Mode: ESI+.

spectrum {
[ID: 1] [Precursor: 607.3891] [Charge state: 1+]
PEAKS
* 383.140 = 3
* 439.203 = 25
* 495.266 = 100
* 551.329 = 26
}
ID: C38H56O4P+; most likely C38H55O4P as [M+H]+. No structure assigned. Class: Organic phosphoric acids and derivatives. Estimated probability 0.88. tR 21.1 min.
Peak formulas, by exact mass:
- 439.203 = C26H32O4P+
- 495.266 = C30H40O4P+
- 551.329 = C34H48O4P+
Chance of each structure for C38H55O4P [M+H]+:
- CC(C)(C)c1ccc(OP(=O)(Oc2ccc(C(C)(C)C)cc2C(C)(C)C)Oc2ccc(C(C)(C)C)cc2C(C)(C)C)cc1 (in silico) 16%
- (2-tert-butylphenyl) bis(2,4-ditert-butylphenyl) phosphate, CC(C)(C)c1ccc(OP(=O)(Oc2ccccc2C(C)(C)C)Oc2ccc(C(C)(C)C)cc2C(C)(C)C)c(C(C)(C)C)c1 4%
- none of these 80%

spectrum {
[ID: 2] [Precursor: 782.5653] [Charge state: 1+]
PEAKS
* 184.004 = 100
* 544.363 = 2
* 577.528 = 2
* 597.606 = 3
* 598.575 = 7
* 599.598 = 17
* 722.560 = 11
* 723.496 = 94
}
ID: A weak lead: PC O-34:2;O, C42H82NO8P, [M+Na]+. Estimated probability 0.66. tR 18.8 min.
Peak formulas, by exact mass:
- 598.575 = C37H76NO4+
- 599.598 = C38H79O4+

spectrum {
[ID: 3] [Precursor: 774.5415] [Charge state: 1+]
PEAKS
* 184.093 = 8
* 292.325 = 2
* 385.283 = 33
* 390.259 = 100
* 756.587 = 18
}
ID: Ion formula probably C45H77NO7P+. This scan alone may not settle the call. tR 19.6 min.

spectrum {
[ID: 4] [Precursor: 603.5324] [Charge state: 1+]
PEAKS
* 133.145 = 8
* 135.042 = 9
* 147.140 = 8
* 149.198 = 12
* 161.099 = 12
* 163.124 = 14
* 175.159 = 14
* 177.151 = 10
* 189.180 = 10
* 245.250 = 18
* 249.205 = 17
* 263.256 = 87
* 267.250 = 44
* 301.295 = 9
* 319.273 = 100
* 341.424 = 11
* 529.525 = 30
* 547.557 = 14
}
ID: Ion formula probably C39H71O4+. Some main peaks are unassigned, so the spectrum may be mixed. tR 17.1 min.

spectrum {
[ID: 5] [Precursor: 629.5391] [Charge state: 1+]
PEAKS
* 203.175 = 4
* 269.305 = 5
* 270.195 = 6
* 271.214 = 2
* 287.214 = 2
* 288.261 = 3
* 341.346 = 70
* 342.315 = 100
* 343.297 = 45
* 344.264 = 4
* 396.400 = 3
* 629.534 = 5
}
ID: Ion formula probably C41H71O4+. What was isolated is the M+2 isotope of that ion. tR 16.9 min.

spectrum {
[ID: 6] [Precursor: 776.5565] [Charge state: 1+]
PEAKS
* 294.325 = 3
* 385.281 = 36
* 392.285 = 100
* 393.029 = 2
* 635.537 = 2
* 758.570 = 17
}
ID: Ion formula probably C45H79NO7P+. tR 21.3 min.

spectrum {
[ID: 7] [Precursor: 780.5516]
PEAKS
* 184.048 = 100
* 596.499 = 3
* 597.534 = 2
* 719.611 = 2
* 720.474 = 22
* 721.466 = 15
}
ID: Ion formula probably C44H79NO8P+. tR 17.6 min.

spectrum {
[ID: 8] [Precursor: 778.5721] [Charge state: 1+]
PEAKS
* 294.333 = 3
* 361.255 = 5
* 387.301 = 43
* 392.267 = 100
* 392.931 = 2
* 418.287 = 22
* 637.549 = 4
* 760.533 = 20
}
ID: Composition C45H81NO7P+; not identified further. Class: Glycerophospholipids. This scan alone may not settle the call. Estimated probability 0.97. tR 21.7 min.
Peak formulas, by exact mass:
- 387.301 = C22H44O3P+

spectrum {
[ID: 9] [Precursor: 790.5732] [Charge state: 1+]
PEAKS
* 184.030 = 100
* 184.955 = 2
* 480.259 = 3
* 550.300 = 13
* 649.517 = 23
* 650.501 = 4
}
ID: Ion formula probably C46H81NO7P+. This scan alone may not settle the call. Estimated probability 0.73. tR 18.9 min.

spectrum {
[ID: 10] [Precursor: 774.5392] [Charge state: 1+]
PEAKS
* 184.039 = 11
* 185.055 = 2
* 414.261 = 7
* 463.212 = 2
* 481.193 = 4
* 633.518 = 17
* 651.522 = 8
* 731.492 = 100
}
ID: Ion formula probably C43H78NNaO7P+. This scan alone may not settle the call. tR 21.7 min.

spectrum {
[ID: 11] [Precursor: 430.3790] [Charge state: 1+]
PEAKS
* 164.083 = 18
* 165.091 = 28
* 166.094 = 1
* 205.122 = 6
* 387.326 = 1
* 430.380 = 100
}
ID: Fragments with one fitting formula: 165.091 C10H13O2+. Ranked ion formulas (unconfirmed): C25H53NO2P+ (94% of fragment height). tR 19.6 min.

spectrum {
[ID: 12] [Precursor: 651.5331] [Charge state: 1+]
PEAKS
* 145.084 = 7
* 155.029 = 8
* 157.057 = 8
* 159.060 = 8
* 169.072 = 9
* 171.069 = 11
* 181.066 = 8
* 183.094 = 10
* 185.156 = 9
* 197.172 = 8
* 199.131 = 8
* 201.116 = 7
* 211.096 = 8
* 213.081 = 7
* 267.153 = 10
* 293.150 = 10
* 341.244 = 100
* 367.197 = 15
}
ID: Composition C43H71O4+; not identified further. This scan alone may not settle the call. Some main peaks are unassigned, so the spectrum may be mixed. tR 16.5 min.

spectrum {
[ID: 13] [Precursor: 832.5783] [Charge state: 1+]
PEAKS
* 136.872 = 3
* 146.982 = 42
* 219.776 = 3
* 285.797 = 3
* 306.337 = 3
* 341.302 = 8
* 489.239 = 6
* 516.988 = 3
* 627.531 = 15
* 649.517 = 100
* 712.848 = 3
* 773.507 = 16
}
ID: A weak lead: PC 38:4, C46H84NO8P, [M+Na]+. Estimated probability 0.50. tR 20.5 min.
Peak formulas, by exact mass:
- 146.982 = C2H5NaO4P+
- 489.239 = C25H39NaO6P+
- 773.507 = C43H75NaO8P+

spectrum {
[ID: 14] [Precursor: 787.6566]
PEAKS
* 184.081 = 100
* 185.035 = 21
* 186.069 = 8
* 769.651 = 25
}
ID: Ion formula probably C45H90N2O6P+. What was isolated is the M+2 isotope of that ion. tR 21.8 min.

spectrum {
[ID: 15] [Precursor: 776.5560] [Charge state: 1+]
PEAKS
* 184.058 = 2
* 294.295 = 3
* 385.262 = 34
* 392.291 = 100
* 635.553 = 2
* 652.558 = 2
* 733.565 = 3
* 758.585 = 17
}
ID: Ion formula probably C45H79NO7P+. This scan alone may not settle the call. Estimated probability 0.71. tR 21.4 min.
Peak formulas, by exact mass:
- 385.262 = C24H35NO3+•
- 392.291 = C20H43NO4P+

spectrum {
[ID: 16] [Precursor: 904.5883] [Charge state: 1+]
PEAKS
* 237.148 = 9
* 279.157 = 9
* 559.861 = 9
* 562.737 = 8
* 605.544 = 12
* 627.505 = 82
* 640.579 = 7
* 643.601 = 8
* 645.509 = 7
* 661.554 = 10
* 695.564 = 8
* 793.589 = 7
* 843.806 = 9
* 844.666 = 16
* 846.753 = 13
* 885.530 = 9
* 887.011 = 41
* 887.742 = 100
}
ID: Ion formula probably C47H87NO13P+. This scan alone may not settle the call. Some main peaks are unassigned, so the spectrum may be mixed. tR 16.9 min.

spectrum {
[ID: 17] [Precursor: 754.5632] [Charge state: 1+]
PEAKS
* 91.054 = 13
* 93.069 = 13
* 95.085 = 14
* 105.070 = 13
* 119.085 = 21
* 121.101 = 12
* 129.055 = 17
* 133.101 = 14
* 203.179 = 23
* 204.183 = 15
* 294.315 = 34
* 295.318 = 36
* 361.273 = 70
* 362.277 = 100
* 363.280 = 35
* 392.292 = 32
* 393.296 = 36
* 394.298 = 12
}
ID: Fragments with one fitting formula: 133.101 C10H13+, 129.055 C6H9O3+, 121.101 C9H13+, 119.085 C9H11+, 105.070 C8H9+, 95.085 C7H11+, 93.069 C7H9+, 91.054 C7H7+. tR 21.7 min.

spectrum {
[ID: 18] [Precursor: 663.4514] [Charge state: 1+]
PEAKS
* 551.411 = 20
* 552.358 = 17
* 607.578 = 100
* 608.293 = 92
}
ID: Composition C42H64O4P+; not identified further. This scan alone may not settle the call. Some main peaks are unassigned, so the spectrum may be mixed. tR 20.9 min.

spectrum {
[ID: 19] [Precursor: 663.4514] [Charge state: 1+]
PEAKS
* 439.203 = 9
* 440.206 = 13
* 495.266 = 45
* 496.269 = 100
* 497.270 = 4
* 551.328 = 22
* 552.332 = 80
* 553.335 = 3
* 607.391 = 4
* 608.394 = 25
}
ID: [M+H]+ of C42H63O4P, probably Tris(2,4-di-tert-butylphenyl)phosphate, CC(C)(C)c1ccc(OP(=O)(Oc2ccc(C(C)(C)C)cc2C(C)(C)C)Oc2ccc(C(C)(C)C)cc2C(C)(C)C)c(C(C)(C)C)c1. tR 20.9 min.

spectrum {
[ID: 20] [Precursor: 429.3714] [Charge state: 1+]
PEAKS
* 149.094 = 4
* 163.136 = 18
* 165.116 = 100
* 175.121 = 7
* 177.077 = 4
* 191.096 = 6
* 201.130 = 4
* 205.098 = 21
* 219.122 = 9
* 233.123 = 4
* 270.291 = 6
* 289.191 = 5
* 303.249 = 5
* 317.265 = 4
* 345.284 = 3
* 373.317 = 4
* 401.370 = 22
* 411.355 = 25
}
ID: Composition C29H49O2+; not identified further. This scan alone may not settle the call. Some main peaks are unassigned, so the spectrum may be mixed. tR 15.7 min.

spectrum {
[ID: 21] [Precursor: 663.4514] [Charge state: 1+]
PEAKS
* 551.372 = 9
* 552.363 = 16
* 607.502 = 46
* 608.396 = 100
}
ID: Composition C42H64O4P+; not identified further. This scan alone may not settle the call. tR 21.0 min.

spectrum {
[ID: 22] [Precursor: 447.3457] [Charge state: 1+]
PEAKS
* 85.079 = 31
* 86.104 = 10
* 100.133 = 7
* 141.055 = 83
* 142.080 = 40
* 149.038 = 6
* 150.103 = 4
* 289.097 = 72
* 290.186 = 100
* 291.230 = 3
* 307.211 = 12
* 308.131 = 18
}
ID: Ion formula probably C28H47O4+. This scan alone may not settle the call. Estimated probability 0.69. tR 15.7 min.
Peak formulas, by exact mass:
- 141.055 = C7H9O3+
- 290.186 = C18H26O3+•

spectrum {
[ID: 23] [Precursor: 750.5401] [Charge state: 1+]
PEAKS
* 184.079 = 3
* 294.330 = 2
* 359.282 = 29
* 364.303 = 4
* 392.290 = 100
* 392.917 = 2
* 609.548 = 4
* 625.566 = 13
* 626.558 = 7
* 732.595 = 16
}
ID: Ion formula probably C43H77NO7P+. tR 20.7 min.

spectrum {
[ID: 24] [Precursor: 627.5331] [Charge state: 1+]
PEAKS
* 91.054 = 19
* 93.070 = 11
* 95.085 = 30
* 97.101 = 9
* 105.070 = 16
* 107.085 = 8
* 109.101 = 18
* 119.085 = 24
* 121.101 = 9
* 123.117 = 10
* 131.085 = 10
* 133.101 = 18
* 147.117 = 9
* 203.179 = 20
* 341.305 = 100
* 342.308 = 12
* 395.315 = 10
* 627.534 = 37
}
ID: Ion formula probably C41H71O4+. tR 16.6 min.
Peak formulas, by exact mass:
- 91.054 = C7H7+
- 93.070 = C7H9+
- 95.085 = C7H11+
- 97.101 = C7H13+
- 105.070 = C8H9+
- 107.085 = C8H11+
- 109.101 = C8H13+
- 119.085 = C9H11+
- 121.101 = C9H13+
- 123.117 = C9H15+
- 131.085 = C10H11+
- 133.101 = C10H13+
- 147.117 = C11H15+
- 203.179 = C15H23+
- 341.305 = C21H41O3+
- 395.315 = C24H43O4+
- 627.534 = C41H71O4+ precursor

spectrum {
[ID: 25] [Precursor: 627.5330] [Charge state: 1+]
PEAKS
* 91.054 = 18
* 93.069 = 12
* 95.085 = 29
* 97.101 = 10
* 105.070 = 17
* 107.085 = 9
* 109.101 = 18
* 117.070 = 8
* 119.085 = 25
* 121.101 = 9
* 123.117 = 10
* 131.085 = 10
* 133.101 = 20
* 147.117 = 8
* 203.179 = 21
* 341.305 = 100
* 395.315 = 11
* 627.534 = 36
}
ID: Ion formula probably C41H71O4+. tR 17.0 min.
Peak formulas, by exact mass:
- 91.054 = C7H7+
- 93.069 = C7H9+
- 95.085 = C7H11+
- 97.101 = C7H13+
- 105.070 = C8H9+
- 107.085 = C8H11+
- 109.101 = C8H13+
- 117.070 = C9H9+
- 119.085 = C9H11+
- 121.101 = C9H13+
- 123.117 = C9H15+
- 131.085 = C10H11+
- 133.101 = C10H13+
- 147.117 = C11H15+
- 203.179 = C15H23+
- 341.305 = C21H41O3+
- 395.315 = C24H43O4+
- 627.534 = C41H71O4+ precursor

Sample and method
Sample origin: Homo sapiens
Sample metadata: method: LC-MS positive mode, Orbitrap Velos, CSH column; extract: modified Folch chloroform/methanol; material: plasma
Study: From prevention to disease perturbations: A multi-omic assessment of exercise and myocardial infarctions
